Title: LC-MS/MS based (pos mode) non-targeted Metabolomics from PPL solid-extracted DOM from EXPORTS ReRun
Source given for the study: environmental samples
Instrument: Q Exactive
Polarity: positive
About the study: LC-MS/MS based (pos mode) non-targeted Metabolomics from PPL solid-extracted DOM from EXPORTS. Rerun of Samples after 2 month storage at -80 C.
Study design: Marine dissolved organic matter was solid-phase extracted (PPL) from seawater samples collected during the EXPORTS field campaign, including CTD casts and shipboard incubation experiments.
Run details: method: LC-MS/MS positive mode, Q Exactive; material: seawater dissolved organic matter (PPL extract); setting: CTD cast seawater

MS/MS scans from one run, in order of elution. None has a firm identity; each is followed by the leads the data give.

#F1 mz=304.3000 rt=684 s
57.0706 (3) (C4H9+)
58.0659 (18) (C3H8N+)
62.9824 (2)
71.0861 (2) (C5H11+)
76.0372 (1)
80.0501 (23) (C5H6N+)
80.9486 (7)
82.9453 (3)
91.0547 (40) (C7H7+)
129.9876 (3)
212.2374 (18) (C14H30N+)
304.3000 (100) (C21H38N+ (precursor))
What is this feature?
[M]+ of C21H38N; probably Benzododecinium, CCCCCCCCCCCC[N+](C)(C)Cc1ccccc1 or a near isomer.
Candidates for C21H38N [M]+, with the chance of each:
Benzododecinium, CCCCCCCCCCCC[N+](C)(C)Cc1ccccc1, p=71%
Cetylpyridinium, CCCCCCCCCCCCCCCC[n+]1ccccc1, p=6%
something else, p=23%

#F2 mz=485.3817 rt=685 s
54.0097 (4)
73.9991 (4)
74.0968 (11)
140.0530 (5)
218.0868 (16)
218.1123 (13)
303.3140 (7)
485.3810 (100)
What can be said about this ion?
Ion formula C26H54NaO6+; adduct and structure open. Another ion of the same compound would help confirm this.

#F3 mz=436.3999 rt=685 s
57.0706 (25) (C4H9+)
69.0705 (5) (C5H9+)
71.0860 (12) (C5H11+)
74.0971 (87)
80.9483 (13)
82.9455 (6)
85.1017 (12) (C6H13+)
89.0604 (62)
95.0860 (25) (C7H11+)
97.1015 (16) (C7H13+)
133.0858 (18)
140.1071 (59)
172.1335 (100) (C9H18NO2+)
195.1226 (8) (C8H19O5+)
294.1079 (5)
303.3103 (5)
303.3418 (7)
Identity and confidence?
Ion formula probably C24H54NO5+.

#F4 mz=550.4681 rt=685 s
55.0548 (11) (C4H7+)
57.0705 (14) (C4H9+)
67.0550 (6) (C5H7+)
69.0706 (28) (C5H9+)
69.8818 (2)
71.0860 (11) (C5H11+)
73.0654 (5) (C4H9O+)
74.0969 (14)
81.0703 (9) (C6H9+)
82.9453 (2)
83.0861 (24) (C6H11+)
85.1016 (4)
87.0448 (5) (C4H7O2+)
89.0602 (100)
95.0857 (8) (C7H11+)
97.1015 (22) (C7H13+)
104.9582 (3)
109.1023 (5) (C8H13+)
111.1170 (10) (C8H15+)
125.1329 (4) (C9H17+)
133.0860 (44)
137.1321 (2)
177.1116 (11)
178.0684 (3)
197.8721 (3)
216.9973 (3)
283.1748 (3)
283.9857 (2)
449.3050 (3)
500.4412 (2)
503.5538 (2)
Annotation?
[M+NH4]+ of C30H60O7; a weak lead is CCCCCCCCC=CCCCCCCCCOCCOCCOCCOCCOCCOCCO or something close to it.
Candidates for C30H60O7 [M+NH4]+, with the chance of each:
CCCCCCCCC=CCCCCCCCCOCCOCCOCCOCCOCCOCCO, p=63%
something else, p=37%

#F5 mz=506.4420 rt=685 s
55.0550 (10) (C4H7+)
57.0706 (14) (C4H9+)
67.0548 (6) (C5H7+)
69.0707 (24) (C5H9+)
71.0862 (8) (C5H11+)
74.0970 (13)
80.9483 (4)
81.0706 (8) (C6H9+)
83.0862 (23) (C6H11+)
85.1019 (3)
89.0603 (100)
95.0859 (5) (C7H11+)
97.1017 (21) (C7H13+)
109.1017 (4) (C8H13+)
111.1170 (9) (C8H15+)
133.0863 (36)
177.1115 (4)
239.1490 (3)
303.3421 (4)
Annotation?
[M+NH4]+ of C28H56O6; a weak lead is CCCCCCCCC=CCCCCCCCCOCCOCCOCCOCCOCCO or something close to it.
Candidates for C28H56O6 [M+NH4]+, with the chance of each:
CCCCCCCCC=CCCCCCCCCOCCOCCOCCOCCOCCO, p=60%
something else, p=40%

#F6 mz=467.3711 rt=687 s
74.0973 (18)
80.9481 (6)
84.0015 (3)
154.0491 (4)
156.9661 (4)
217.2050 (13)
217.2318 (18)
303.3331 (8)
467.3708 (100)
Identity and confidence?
Ion formula C26H52NaO5+; adduct and structure open. Another ion of the same compound would help confirm this.

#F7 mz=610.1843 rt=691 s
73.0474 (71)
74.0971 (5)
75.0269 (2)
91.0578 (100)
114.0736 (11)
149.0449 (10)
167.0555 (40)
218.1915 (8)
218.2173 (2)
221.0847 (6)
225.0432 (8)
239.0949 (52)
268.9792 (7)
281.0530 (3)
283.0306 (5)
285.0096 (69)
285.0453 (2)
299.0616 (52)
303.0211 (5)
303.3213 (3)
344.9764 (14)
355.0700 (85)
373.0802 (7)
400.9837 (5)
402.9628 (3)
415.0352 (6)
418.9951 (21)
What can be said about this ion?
Reads as siloxane background ion.

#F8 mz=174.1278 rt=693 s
54.0573 (1)
57.0705 (2) (C4H9+)
62.0473 (2)
73.0291 (12)
84.0811 (3) (C5H10N+)
102.0918 (11)
118.0653 (6) (C8H8N+)
119.0364 (2)
131.0731 (2)
132.0808 (21) (C9H10N+)
144.0808 (3) (C10H10N+)
145.0888 (5) (C10H11N+•)
158.0959 (2) (C11H12N+)
159.1041 (7) (C11H13N+•)
160.1349 (1)
174.1278 (100) (C12H16N+ (precursor))
Identity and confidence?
Likely 2,2,4-Trimethyl-1,2-dihydroquinoline, CC1=CC(C)(C)Nc2ccccc21 (C12H15N, [M+H]+). Likely class: Quinolines and derivatives.
Candidates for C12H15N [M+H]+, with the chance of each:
2,2,4-Trimethyl-1,2-dihydroquinoline, CC1=CC(C)(C)Nc2ccccc21, p=75%
something else, p=25%

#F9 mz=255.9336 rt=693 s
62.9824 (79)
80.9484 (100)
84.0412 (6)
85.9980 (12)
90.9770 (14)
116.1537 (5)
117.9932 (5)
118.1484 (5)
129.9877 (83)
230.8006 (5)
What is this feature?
Reads as inorganic or metal-containing ion.

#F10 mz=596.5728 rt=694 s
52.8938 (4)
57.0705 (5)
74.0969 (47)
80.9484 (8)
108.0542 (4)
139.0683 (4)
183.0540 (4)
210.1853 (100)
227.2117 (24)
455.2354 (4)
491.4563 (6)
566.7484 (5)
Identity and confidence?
Small ions: 74.0969 C4H12N+. Candidate ion formulas, none certain: C36H74N3O3+, score 0.12. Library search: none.

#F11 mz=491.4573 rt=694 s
67.0375 (4)
74.0970 (7) (C4H12N+)
80.9484 (5)
95.0860 (5) (C7H11+)
117.8939 (3)
121.8373 (4)
129.0882 (3)
210.1853 (100) (C13H24NO+)
226.1423 (4)
227.2115 (12) (C13H27N2O+)
303.3378 (7)
What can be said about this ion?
Ion formula C31H59N2O2+; adduct and structure open. This scan alone may not settle the call.

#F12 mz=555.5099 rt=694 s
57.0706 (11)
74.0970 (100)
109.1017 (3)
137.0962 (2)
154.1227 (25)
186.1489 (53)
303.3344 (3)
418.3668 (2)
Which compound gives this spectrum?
Candidate ion formulas, none certain: C33H67N2O4+, score 0.86. Top candidate: [M+H]+ of C33H66N2O4. Assuming C33H67N2O4+: peaks explained: 186.1489 C10H20NO2+, 154.1227 C9H16NO+, 74.0970 C4H12N+, 57.0706 C4H9+. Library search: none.

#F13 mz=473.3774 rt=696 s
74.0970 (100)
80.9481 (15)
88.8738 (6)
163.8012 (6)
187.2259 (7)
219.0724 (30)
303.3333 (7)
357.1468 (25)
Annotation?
Small ions: 74.0970 C4H12N+. Candidate ion formulas, none certain: C26H53N2O3S+, score 0.10. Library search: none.

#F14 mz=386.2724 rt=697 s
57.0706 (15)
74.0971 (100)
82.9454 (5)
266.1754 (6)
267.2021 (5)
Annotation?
Candidate ion formulas, none certain: C21H40NO3S+, score 0.78. Top candidate: [M+H]+ of C21H39NO3S. Assuming C21H40NO3S+: fragments: 266.1754 C15H24NO3+, 74.0971 C4H12N+, 57.0706 C4H9+. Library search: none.

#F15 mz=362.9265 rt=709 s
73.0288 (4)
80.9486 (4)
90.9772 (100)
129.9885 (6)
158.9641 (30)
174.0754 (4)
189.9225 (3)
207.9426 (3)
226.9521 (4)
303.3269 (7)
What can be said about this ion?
Likely salt cluster ion: C5H5O10Na6+.

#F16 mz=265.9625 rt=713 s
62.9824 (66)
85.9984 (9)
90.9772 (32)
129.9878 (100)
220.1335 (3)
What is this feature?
Reads as inorganic or metal-containing ion.
